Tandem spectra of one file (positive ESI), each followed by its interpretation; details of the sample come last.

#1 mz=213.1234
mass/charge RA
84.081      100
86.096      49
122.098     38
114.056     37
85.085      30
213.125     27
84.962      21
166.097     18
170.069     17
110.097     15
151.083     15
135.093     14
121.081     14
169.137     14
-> Likely formula C10H16N2O3 ([M+H]+, ion C10H17N2O3+). Elutes at 1.8 min.

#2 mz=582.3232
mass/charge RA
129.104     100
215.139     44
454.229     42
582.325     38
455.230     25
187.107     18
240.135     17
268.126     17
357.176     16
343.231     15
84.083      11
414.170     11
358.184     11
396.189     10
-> Likely formula C26H43N7O8 ([M+H]+, ion C26H44N7O8+). Estimated probability 0.79. Elutes at 1.8 min.
Peaks:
  215.139 = C10H19N2O3+
  343.231 = C11H31N6O6+
  357.176 = C15H25N4O6+
  358.184 = C13H24N7O5+
  396.189 = C17H26N5O6+
  454.229 = C20H32N5O7+
  455.230 = C24H31N4O5+
  582.325 = precursor
Possible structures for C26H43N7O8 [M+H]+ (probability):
  CC(C)C(NC(=O)C1CCCN1C(=O)C(CCCCN)NC(=O)C(CCC(N)=O)NC(=O)C1CCC(=O)N1)C(=O)O (in silico), p=0.14
  other, p=0.86

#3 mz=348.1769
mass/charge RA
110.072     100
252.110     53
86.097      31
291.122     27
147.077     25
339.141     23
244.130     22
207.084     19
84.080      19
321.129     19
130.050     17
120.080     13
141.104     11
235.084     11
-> Ion formula probably C14H26N3O7+. This scan alone may not settle the call. Estimated probability 0.76. Elutes at 1.8 min.
Peaks:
  84.080 = C5H10N+
  86.097 = C5H12N+
  110.072 = C5H8N3+
  120.080 = C8H10N+
  130.050 = C5H8NO3+
  147.077 = C5H11N2O3+
  235.084 = C12H13NO4+•
  244.130 = C10H18N3O4+
  252.110 = C12H16N2O4+•

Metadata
Source given for the study: multiple bacteria species
Mass spectrometer: maXis
Sample: medium: reinforced clostridial medium with bile salts; method: polar C18 reverse phase, positive ESI, maXis Q-ToF; strain: Acidaminococcus sp. D21; material: bacterial culture; time: 72 h anaerobic incubation; extract: methanol
Study: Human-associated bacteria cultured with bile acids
